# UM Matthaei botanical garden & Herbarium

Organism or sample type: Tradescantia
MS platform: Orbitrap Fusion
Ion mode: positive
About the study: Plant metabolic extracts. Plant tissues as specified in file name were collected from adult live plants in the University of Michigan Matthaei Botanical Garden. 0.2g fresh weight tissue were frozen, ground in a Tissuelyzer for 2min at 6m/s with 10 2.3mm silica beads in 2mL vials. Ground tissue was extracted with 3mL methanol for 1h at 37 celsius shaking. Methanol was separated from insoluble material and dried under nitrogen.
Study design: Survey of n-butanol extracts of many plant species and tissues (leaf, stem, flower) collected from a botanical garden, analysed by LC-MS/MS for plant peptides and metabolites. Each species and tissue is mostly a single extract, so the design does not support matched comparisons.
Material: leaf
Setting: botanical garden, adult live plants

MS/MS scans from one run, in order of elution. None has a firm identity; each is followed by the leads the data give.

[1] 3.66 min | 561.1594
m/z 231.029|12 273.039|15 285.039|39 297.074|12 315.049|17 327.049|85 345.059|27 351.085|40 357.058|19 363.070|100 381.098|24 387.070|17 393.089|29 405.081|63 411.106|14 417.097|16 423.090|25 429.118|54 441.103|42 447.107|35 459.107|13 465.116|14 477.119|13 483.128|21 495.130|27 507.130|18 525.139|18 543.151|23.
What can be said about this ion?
Likely formula C27H28O13 ([M+H]+, ion C27H29O13+).

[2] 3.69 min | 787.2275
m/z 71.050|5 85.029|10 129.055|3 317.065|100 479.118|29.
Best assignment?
Ion formula C34H43O21+; adduct and structure open.

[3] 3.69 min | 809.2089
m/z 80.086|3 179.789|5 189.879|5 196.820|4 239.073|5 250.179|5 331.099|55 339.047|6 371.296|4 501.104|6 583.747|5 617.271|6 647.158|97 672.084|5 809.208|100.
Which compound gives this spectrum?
Tentatively COc1ccc(-c2oc3cc(OC4OC(CO)C(O)C(O)C4O)cc(O)c3c(=O)c2OC2OC(COC3OC(C)C(O)C(O)C3O)C(O)C(O)C2O)cc1O or a related isomer (C34H42O21, [M+Na]+). Likely class: Flavonoids.
Fragment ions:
- 339.047 C16H12NaO7+
- 501.104 C24H21O12+
- 647.158 C28H32NaO16+
- 809.208 C34H42NaO21+ precursor
Possible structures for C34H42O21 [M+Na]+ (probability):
- COc1ccc(-c2oc3cc(OC4OC(CO)C(O)C(O)C4O)cc(O)c3c(=O)c2OC2OC(COC3OC(C)C(O)C(O)C3O)C(O)C(O)C2O)cc1O: 37%
- COc1cc(-c2oc3cc(OC4OC(CO)C(O)C(O)C4O)cc(O)c3c(=O)c2OC2OC(COC3OC(C)C(O)C(O)C3O)C(O)C(O)C2O)ccc1O: 15%
- COc1cc(-c2oc3cc(OC4OC(COC5OC(C)C(O)C(O)C5O)C(O)C(O)C4O)cc(O)c3c(=O)c2OC2OC(CO)C(O)C(O)C2O)ccc1O: 11%
- not listed: 37%

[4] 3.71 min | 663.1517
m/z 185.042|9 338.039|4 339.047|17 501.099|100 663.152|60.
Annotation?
Ion formula C28H32NaO17+; adduct and structure open.

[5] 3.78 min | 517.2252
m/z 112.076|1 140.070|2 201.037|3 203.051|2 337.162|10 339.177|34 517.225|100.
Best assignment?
Likely formula C22H38O12 ([M+Na]+, ion C22H38NaO12+).

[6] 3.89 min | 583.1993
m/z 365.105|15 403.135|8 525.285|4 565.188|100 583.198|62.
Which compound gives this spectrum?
Ion formula probably C25H36NaO14+.

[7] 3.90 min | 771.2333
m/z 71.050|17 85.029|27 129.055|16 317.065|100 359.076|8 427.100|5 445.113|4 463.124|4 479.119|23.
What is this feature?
Tentatively COc1cc(-c2oc3cc(OC4OC(COC5OC(C)C(O)C(O)C5O)C(O)C(O)C4O)cc(O)c3c(=O)c2OC2OC(C)C(O)C(O)C2O)ccc1O or a related isomer (C34H42O20, [M+H]+).
Fragment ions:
- 71.050 C4H7O+
- 85.029 C4H5O2+
- 129.055 C6H9O3+
- 317.065 C16H13O7+
- 359.076 C18H15O8+
- 479.119 C22H23O12+

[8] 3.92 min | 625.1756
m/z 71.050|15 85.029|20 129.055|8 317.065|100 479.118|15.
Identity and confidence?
Ion formula C28H33O16+; adduct and structure open.

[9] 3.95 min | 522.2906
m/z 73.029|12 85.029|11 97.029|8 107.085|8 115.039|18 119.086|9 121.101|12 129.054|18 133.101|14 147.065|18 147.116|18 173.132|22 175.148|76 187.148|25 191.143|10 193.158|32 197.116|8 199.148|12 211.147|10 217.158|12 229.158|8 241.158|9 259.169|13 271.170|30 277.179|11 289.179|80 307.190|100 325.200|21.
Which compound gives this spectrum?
Likely formula C24H40O11 ([M+NH4]+, ion C24H44NO11+).
Fragment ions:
- 73.029 C3H5O2+
- 85.029 C4H5O2+
- 97.029 C5H5O2+
- 107.085 C8H11+
- 115.039 C5H7O3+
- 119.086 C9H11+
- 121.101 C9H13+
- 129.054 C6H9O3+
- 133.101 C10H13+
- 147.065 C6H11O4+
- 147.116 C11H15+
- 173.132 C13H17+
- 175.148 C13H19+
- 187.148 C14H19+
- 191.143 C13H19O+
- 199.148 C15H19+
- 217.158 C15H21O+
- 271.170 C18H23O2+
- 277.179 C17H25O3+

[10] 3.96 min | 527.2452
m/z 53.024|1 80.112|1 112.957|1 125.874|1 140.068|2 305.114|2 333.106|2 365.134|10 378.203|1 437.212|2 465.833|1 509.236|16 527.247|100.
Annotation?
Ion formula C24H40NaO11+; adduct and structure open. This ion alone may not settle the call.

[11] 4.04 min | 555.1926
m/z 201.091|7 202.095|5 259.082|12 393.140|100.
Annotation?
Ion formula probably C26H32N2NaO10+. This ion alone may not settle the call.
Fragment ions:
- 201.091 C13H13O2+
- 259.082 C11H15O7+
- 393.140 C17H24NNaO8+•

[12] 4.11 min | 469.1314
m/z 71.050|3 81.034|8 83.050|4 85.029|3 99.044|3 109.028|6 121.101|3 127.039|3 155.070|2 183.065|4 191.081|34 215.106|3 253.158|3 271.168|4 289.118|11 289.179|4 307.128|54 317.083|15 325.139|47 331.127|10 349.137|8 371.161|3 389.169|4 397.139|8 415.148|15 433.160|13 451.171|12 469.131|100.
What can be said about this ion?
Ion formula probably C19H26NaO12+. This scan alone may not settle the call.

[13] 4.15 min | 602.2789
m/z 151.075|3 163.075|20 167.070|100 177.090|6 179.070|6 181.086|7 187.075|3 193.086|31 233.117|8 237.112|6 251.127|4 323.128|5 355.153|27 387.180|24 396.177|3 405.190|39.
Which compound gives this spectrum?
Tentatively COc1cc(CC(CO)C(COC2OC(CO)C(O)C(O)C2O)Cc2cc(OC)c(O)c(OC)c2)cc(OC)c1O or a related isomer (C28H40O13, [M+NH4]+).
Fragment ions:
- 163.075 C10H11O2+
- 167.070 C9H11O3+
- 179.070 C10H11O3+
- 181.086 C10H13O3+
- 193.086 C11H13O3+
- 233.117 C14H17O3+
- 237.112 C13H17O4+
- 323.128 C20H19O4+
Possible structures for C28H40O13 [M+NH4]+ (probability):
- COc1cc(CC(CO)C(COC2OC(CO)C(O)C(O)C2O)Cc2cc(OC)c(O)c(OC)c2)cc(OC)c1O: 23%
- COCC(Cc1cc(OC)c(O)c(OC)c1)C(COC1OC(CO)C(O)C(O)C1O)Cc1cc(O)c(O)c(OC)c1: 4%
- COc1cc(CC(CO)C(CO)Cc2cc(OC)c(OC3OC(CO)C(O)C(O)C3O)c(OC)c2)cc(OC)c1O: 3%
- not listed: 70%

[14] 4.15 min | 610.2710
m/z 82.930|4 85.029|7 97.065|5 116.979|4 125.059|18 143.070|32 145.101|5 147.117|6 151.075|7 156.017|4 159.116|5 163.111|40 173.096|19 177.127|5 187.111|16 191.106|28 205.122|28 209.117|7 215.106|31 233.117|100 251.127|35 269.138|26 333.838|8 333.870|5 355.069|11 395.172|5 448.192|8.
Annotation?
Likely formula C26H40O15 ([M+NH4]+, ion C26H44NO15+).
Fragment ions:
- 85.029 C4H5O2+
- 97.065 C6H9O+
- 125.059 C7H9O2+
- 143.070 C7H11O3+
- 145.101 C11H13+
- 147.117 C11H15+
- 151.075 C9H11O2+
- 159.116 C12H15+
- 163.111 C11H15O+
- 173.096 C12H13O+
- 177.127 C12H17O+
- 187.111 C13H15O+
- 205.122 C13H17O2+
- 209.117 C12H17O3+
- 215.106 C14H15O2+
- 251.127 C14H19O4+

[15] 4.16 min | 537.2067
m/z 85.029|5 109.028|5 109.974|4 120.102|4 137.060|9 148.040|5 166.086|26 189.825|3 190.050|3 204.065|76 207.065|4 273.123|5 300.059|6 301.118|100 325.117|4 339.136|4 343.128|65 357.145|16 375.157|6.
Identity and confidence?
Ion formula probably C25H33N2O11+.

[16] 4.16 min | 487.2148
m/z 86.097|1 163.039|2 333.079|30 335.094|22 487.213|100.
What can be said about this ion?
Ion formula C21H36NaO11+; adduct and structure open.

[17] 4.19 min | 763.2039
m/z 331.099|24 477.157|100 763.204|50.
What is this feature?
Ion formula C33H40NaO19+; adduct and structure open.

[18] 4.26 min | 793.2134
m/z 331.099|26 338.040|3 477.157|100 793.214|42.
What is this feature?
Ion formula C34H42NaO20+; adduct and structure open.

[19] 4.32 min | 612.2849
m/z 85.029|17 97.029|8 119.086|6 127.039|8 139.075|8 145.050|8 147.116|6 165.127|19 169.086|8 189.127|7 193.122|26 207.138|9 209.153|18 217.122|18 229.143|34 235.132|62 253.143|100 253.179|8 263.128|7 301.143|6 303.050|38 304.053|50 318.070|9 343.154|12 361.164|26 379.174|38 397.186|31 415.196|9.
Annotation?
Ion formula probably C26H46NO15+.
Fragment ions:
- 85.029 C4H5O2+
- 97.029 C5H5O2+
- 119.086 C9H11+
- 127.039 C6H7O3+
- 139.075 C8H11O2+
- 145.050 C6H9O4+
- 147.116 C11H15+
- 165.127 C11H17O+
- 169.086 C9H13O3+
- 189.127 C13H17O+
- 193.122 C12H17O2+
- 207.138 C13H19O2+
- 209.153 C13H21O2+
- 217.122 C14H17O2+
- 253.143 C14H21O4+
- 253.179 C15H25O3+
- 263.128 C15H19O4+
- 303.050 C15H11O7+
- 415.196 C20H31O9+
